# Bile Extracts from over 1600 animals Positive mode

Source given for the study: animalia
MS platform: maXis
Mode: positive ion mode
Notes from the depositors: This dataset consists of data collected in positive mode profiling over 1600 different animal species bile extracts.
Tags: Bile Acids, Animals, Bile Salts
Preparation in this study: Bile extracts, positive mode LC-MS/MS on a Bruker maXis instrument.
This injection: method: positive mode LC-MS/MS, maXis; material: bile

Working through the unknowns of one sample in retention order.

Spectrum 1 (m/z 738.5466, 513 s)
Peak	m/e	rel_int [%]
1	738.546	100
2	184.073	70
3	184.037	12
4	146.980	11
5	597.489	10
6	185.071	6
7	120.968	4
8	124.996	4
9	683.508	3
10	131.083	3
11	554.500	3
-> Likely the lipid PC O-34:5 (C42H76NO7P, [M+H]+). A better scan would help confirm this.
Peaks:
- m/z 120.968 C2H2O4P+
- m/z 184.037 C4H11NO5P+
- m/z 184.073 C5H15NO4P+
- m/z 738.546 C42H77NO7P+ (precursor)

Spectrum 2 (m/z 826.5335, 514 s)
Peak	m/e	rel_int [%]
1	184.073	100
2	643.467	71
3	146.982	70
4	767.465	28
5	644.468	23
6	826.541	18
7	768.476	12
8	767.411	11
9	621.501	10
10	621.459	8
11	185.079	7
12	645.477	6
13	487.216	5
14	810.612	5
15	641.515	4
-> Tentative composition C48H77NO8P+. A better scan would help confirm this.
Peaks:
- m/z 184.073 C5H15NO4P+
- m/z 185.079 C9H13O4+
- m/z 767.465 C45H68O8P+ loss of C3H9N
- m/z 826.541 C48H77NO8P+ (precursor)

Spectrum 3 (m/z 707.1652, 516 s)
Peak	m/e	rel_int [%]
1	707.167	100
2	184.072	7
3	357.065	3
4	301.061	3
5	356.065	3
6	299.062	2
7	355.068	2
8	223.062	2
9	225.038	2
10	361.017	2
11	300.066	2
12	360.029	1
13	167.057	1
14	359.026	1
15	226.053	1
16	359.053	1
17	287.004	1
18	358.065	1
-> Likely siloxane background ion. A better scan would help confirm this.

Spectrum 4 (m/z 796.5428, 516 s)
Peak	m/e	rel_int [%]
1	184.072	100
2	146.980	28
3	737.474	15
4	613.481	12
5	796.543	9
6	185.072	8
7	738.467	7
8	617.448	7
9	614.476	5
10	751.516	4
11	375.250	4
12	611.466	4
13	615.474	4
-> Tentative composition C42H80NNaO9P+.
Peaks:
- m/z 737.474 C39H71NaO9P+ loss of C3H9N
- m/z 738.467 C38H70NNaO9P+ loss of C4H10
- m/z 796.543 C42H80NNaO9P+ (precursor)

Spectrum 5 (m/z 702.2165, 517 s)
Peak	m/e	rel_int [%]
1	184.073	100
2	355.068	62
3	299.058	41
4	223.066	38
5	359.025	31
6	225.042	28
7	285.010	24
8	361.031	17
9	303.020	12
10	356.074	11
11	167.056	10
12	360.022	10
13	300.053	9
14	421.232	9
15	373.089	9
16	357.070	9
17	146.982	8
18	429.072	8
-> Likely siloxane background ion.

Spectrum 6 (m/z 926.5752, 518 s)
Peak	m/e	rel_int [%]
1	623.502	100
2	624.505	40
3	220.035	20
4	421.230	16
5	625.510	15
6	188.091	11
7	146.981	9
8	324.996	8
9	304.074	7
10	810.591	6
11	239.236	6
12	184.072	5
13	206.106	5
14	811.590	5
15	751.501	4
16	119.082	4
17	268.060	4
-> [M+H]+ of C49H84NO13P; a weak lead is CCC=CCC=CCC=CCC=CCC=CCC=CCCC(=O)OC(COC(=O)CCCCCCCCCCCCCCC)COP(=O)(O)OCCNCC1(O)OCC(O)C(O)C1O or something close to it. Class: Glycerophospholipids.
Peaks:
- m/z 184.072 C5H15NO4P+
- m/z 188.091 C8H14NO4+
- m/z 220.035 C7H11NO5P+
- m/z 239.236 C16H31O+
- m/z 268.060 C15H10NO4+
Ranked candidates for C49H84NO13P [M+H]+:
- CCC=CCC=CCC=CCC=CCC=CCC=CCCC(=O)OC(COC(=O)CCCCCCCCCCCCCCC)COP(=O)(O)OCCNCC1(O)OCC(O)C(O)C1O 0.52
- something else 0.48

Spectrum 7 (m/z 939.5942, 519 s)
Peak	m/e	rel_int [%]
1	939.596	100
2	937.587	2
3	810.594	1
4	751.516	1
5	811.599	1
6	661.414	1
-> Tentative composition C49H89NaO13P+. A better scan would help confirm this.

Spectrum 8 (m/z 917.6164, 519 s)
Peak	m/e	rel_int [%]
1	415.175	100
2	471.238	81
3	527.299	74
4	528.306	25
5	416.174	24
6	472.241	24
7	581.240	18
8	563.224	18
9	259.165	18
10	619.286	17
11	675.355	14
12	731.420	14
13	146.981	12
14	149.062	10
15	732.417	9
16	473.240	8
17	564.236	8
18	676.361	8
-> [M+H]+ of C56H84O10; best candidate, uncertain: CC(C)(C)c1cc(CCC(=O)OCC(CO)(COC(=O)CCc2cc(C(C)(C)C)c(O)c(C(C)(C)C)c2)COC(=O)CCc2cc(C(C)(C)C)c(O)c(C(C)(C)C)c2)cc(C(C)(C)C)c1O. A better scan would help confirm this.
Peaks:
- m/z 415.175 C23H27O7+
- m/z 471.238 C27H35O7+
- m/z 527.299 C31H43O7+
- m/z 563.224 C32H35O9+
- m/z 581.240 C32H37O10+
- m/z 619.286 C36H43O9+
- m/z 675.355 C40H51O9+
- m/z 731.420 C44H59O9+
Ranked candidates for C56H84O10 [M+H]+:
- CC(C)(C)c1cc(CCC(=O)OCC(CO)(COC(=O)CCc2cc(C(C)(C)C)c(O)c(C(C)(C)C)c2)COC(=O)CCc2cc(C(C)(C)C)c(O)c(C(C)(C)C)c2)cc(C(C)(C)C)c1O 0.59
- something else 0.41

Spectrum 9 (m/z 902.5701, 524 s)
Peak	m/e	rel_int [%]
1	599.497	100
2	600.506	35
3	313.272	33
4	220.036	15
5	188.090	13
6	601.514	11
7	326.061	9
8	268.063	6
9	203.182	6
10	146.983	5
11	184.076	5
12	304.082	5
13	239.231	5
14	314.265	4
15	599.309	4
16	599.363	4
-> Likely formula C47H84NO13P ([M+H]+, ion C47H85NO13P+).
Peaks:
- m/z 146.983 C4H4O4P+
- m/z 184.076 C12H10NO+
- m/z 188.090 C8H14NO4+
- m/z 220.036 C7H11NO5P+
- m/z 304.082 C15H14NO6+
- m/z 313.272 C19H37O3+
- m/z 600.506 C35H71NO4P+
Ranked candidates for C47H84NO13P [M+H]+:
- CCCCCC=CCC=CCCCCCCCC(=O)OCC(COP(=O)(O)OCCNCC1(O)OCC(O)C(O)C1O)OC(=O)CCCCCCCC=CCC=CCCCCC (in silico) 0.22
- something else 0.78

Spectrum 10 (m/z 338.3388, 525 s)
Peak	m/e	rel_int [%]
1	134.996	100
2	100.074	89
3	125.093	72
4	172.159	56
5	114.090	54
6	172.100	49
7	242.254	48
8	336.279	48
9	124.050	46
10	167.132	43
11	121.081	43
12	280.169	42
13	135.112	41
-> Tentative composition C22H44NO+. A better scan would help confirm this. Much of the strong signal is not assigned to this ion.

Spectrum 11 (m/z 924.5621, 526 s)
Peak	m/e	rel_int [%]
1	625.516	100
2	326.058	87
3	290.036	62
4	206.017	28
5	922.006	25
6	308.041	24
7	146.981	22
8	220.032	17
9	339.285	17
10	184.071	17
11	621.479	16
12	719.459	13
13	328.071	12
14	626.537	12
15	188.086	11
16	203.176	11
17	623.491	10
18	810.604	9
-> Likely formula C47H84NO13P ([M+Na]+, ion C47H84NNaO13P+). This ion alone may not settle the call.
Peaks:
- m/z 146.981 C2H5NaO4P+
- m/z 206.017 C4H10NNaO5P+
- m/z 308.041 C13H10NO8+
- m/z 339.285 C19H40NaO3+
- m/z 810.604 C46H84NO10+

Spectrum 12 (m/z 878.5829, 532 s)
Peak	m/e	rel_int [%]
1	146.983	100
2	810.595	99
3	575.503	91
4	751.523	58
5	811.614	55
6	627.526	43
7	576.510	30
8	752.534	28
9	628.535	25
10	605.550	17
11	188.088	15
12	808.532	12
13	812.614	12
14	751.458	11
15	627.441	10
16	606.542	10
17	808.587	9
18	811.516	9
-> Tentative composition C47H86NNaO10P+. This ion alone may not settle the call.
Peaks:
- m/z 146.983 C4H4O4P+
- m/z 188.088 C6H15NNaO4+
- m/z 628.535 C35H76NNaO4P+
- m/z 751.458 C39H69NaO10P+

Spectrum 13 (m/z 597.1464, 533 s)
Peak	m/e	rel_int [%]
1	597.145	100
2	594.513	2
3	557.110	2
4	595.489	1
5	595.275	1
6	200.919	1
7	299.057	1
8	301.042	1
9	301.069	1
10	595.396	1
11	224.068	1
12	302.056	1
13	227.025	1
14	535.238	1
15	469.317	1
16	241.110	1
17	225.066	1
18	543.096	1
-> Likely siloxane background ion. A better scan would help confirm this.

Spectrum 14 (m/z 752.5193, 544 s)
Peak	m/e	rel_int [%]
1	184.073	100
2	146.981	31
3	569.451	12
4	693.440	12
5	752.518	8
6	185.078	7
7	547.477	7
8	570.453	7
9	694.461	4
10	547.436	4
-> Tentative composition C42H75NO8P+.
Peaks:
- m/z 184.073 C5H15NO4P+
- m/z 547.436 C34H59O5+

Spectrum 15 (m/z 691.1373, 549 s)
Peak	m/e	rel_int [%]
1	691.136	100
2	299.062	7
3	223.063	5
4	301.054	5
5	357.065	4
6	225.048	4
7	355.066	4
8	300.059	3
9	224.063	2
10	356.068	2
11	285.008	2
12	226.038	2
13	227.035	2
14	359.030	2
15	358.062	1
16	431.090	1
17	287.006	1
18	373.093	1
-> Likely inorganic or metal-containing ion. A better scan would help confirm this.

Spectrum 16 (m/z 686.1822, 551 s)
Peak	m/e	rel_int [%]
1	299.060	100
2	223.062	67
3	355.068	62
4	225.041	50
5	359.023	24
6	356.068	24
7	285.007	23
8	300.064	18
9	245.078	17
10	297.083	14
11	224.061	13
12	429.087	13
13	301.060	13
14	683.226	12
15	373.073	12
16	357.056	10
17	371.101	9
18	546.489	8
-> Likely siloxane background ion.

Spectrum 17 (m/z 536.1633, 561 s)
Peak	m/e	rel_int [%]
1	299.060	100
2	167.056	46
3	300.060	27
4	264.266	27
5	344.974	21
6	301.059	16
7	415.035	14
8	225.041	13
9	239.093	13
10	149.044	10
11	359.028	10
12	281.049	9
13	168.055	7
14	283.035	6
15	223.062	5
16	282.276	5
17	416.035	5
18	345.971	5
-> Likely siloxane background ion.

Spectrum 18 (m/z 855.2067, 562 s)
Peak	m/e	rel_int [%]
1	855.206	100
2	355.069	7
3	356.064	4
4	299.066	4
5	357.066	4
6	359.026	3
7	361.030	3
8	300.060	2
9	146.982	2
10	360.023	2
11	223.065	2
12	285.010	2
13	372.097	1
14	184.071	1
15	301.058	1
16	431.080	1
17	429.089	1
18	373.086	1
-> Tentative composition C42H40NaO18+. A better scan would help confirm this.
Peaks:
- m/z 285.010 C7H9O12+
- m/z 299.066 C18H12NaO3+
- m/z 301.058 C12H13O9+
- m/z 355.069 C8H19O15+
- m/z 359.026 C13H11O12+
- m/z 855.206 C42H40NaO18+ (precursor)

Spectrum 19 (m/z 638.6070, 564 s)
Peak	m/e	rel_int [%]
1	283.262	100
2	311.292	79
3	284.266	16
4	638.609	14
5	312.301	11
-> Tentative composition C40H80NO4+.
Peaks:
- m/z 283.262 C18H35O2+
- m/z 311.292 C20H39O2+
- m/z 638.609 C40H80NO4+ (precursor)

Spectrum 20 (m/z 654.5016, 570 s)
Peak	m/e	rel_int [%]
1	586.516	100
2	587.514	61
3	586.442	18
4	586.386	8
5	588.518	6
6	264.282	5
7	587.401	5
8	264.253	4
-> Likely inorganic or metal-containing ion.

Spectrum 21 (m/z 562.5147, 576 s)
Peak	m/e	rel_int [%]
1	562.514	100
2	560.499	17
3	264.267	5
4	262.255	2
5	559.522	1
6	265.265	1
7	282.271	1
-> Tentative composition C36H68NO3+. A better scan would help confirm this.

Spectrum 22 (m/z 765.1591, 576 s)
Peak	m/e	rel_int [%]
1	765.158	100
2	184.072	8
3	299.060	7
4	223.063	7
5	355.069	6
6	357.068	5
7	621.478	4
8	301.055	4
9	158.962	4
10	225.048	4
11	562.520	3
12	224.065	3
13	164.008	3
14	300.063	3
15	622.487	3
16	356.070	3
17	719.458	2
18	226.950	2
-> Likely siloxane background ion. A better scan would help confirm this.

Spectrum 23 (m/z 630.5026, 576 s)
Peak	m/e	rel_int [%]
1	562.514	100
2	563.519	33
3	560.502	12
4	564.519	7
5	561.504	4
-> Likely inorganic or metal-containing ion.

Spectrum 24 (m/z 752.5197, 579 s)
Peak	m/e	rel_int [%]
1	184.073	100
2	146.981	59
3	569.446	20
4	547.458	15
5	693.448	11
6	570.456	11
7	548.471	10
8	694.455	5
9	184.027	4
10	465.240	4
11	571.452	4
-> Tentative composition C42H75NO8P+.
Peaks:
- m/z 184.073 C5H15NO4P+
- m/z 465.240 C25H38O6P+
- m/z 693.448 C39H66O8P+ loss of C3H9N

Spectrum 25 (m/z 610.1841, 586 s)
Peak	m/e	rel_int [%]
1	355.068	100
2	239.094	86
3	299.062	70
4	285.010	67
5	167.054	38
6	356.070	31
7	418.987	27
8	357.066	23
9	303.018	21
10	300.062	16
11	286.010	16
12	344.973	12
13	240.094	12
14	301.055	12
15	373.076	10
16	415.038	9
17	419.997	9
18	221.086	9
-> Likely siloxane background ion.
